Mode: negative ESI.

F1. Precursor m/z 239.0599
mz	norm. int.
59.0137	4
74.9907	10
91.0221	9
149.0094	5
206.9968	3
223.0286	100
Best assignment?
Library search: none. Ranked ion formulas (unconfirmed): C8H15O6S- (92% of fragment height). Top candidate: [M-H]- of C8H16O6S. Under C8H15O6S-: assigned ions: 223.0286 C7H11O6S-, 149.0094 C4H5O6-, 91.0221 C3H7OS-, 74.9907 C2H3OS-. Eluted at 90 s. Collision energy 40.

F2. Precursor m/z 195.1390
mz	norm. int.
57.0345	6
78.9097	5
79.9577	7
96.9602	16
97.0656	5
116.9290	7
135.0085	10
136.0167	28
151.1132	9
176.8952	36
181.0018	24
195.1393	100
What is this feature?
Ion formula C12H19O2-; adduct and structure open. This ion alone may not settle the call. Eluted at 90 s. Collision energy 40.

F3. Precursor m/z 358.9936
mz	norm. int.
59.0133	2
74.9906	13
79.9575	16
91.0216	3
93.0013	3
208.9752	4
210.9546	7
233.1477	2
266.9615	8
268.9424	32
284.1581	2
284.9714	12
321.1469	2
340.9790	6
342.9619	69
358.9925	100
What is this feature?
Reads as inorganic or metal-containing ion. Confidence 0.80. Eluted at 90 s. Collision energy 40.

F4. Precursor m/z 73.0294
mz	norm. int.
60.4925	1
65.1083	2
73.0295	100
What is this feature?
Ion formula C3H5O2-; adduct and structure open. Possibly formed in the source. Eluted at 90 s. Collision energy 40.

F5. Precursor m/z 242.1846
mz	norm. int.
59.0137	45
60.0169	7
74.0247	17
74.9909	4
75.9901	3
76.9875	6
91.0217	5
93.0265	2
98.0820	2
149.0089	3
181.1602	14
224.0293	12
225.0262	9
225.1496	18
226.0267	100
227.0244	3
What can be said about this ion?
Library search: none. No confident formula. Eluted at 90 s. Collision energy 40.

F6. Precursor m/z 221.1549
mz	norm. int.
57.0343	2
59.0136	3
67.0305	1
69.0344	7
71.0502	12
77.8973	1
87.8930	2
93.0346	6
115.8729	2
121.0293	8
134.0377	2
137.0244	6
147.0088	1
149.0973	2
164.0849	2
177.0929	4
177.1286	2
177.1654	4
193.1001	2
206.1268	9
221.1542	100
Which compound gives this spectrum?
C14H21O2-; most likely C14H22O2 as [M-H]-. No structure assigned. Confidence 0.86. Eluted at 91 s. Collision energy 40.
Peak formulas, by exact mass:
  221.1542: precursor
  177.1654: C13H21-
  177.1286: C12H17O-
  177.0929: C11H13O2-
  164.0849: C10H12O2-•
  149.0973: C10H13O-
  121.0293: C7H5O2-
  93.0346: C6H5O-
  71.0502: C4H7O-
  69.0344: C4H5O-
  59.0136: C2H3O2-
  57.0343: C3H5O-

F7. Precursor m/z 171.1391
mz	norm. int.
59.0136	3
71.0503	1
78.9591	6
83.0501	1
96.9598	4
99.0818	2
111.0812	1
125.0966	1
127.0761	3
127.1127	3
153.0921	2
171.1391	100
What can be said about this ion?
C10H19O2-; most likely C10H20O2 as [M-H]-. No structure assigned. Confidence 0.94. Eluted at 91 s. Collision energy 40.
Peak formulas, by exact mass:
  171.1391: precursor
  127.1127: C8H15O-
  127.0761: C7H11O2-
  125.0966: C8H13O-
  111.0812: C7H11O-
  99.0818: C6H11O-
  83.0501: C5H7O-
  71.0503: C4H7O-
  59.0136: C2H3O2-

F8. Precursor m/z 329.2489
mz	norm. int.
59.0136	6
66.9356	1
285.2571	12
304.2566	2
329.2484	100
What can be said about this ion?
Ion formula C22H33O2-; adduct and structure open. Eluted at 92 s. Collision energy 40.

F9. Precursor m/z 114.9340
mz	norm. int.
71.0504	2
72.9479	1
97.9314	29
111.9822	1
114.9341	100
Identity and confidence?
Reads as inorganic or metal-containing ion. Confidence 0.65. The spectrum may be mixed. Eluted at 93 s. Collision energy 40.

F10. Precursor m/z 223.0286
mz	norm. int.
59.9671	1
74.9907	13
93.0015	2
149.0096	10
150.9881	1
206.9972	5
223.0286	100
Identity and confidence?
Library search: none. Ranked ion formulas (unconfirmed): C7H11O6S- (94% of fragment height). Top candidate: [M-H]- of C7H12O6S. Under C7H11O6S-: peaks explained: 206.9972 C6H7O6S-, 149.0096 C4H5O6-, 93.0015 C2H5O2S-, 74.9907 C2H3OS-. Eluted at 93 s. Collision energy 40.

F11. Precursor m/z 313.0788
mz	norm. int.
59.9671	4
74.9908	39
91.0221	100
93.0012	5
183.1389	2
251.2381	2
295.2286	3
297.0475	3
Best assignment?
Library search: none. Ranked ion formulas (unconfirmed): C11H21O6S2- (78% of fragment height). Top candidate: [M-H]- of C11H22O6S2. Under C11H21O6S2-: fragment formulas: 93.0012 C2H5O2S-, 91.0221 C3H7OS-, 74.9908 C2H3OS-. Eluted at 93 s. Collision energy 40.

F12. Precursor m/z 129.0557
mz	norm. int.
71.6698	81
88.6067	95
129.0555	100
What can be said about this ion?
Tentative composition C6H9O3-. This scan alone may not settle the call. The spectrum may be mixed. Eluted at 93 s. Collision energy 40.

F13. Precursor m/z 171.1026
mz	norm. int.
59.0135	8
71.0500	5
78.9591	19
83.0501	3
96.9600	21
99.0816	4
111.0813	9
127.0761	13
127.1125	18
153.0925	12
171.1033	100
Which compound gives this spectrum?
Ion formula C9H15O3-; adduct and structure open. Confidence 1.00. The spectrum may be mixed. Eluted at 94 s. Collision energy 40.
Peak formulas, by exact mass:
  171.1033: precursor
  153.0925: C9H13O2-
  127.1125: C8H15O-
  127.0761: C7H11O2-
  111.0813: C7H11O-
  99.0816: C6H11O-
  83.0501: C5H7O-
  71.0500: C4H7O-
  59.0135: C2H3O2-

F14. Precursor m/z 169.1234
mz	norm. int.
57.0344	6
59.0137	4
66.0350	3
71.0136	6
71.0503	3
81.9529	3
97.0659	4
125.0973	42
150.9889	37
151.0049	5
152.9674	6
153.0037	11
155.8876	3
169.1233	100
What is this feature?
C10H17O2-; most likely C10H18O2 as [M-H]-. No structure assigned. Eluted at 95 s. Collision energy 40.

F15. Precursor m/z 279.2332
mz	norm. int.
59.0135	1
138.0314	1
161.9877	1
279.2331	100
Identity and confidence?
Tentative composition C18H31O2-. Eluted at 95 s. Collision energy 40.

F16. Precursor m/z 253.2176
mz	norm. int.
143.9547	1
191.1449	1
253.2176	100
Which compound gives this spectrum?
Ion formula C16H29O2-; adduct and structure open. This scan alone may not settle the call. Confidence 0.93. Eluted at 96 s. Collision energy 40.
Peak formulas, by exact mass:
  253.2176: precursor
  191.1449: C13H19O-

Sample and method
Acquired on: Thermo Q Exactive HF-X Orbitrap
Study design: Mice were infected intraperitoneally with Escherichia coli and serum was collected 48 hours later to study changes in microbial metabolites. Infected mice are compared with uninfected controls by non-targeted metabolomics.
Run type: pooled QC
Method: negative ion data-dependent MS/MS
Run details: material: Blood (serum); chromatography: HILIC; SeQuant ZIC- pHILIC (150 x 2.1mm,5um)
Dataset: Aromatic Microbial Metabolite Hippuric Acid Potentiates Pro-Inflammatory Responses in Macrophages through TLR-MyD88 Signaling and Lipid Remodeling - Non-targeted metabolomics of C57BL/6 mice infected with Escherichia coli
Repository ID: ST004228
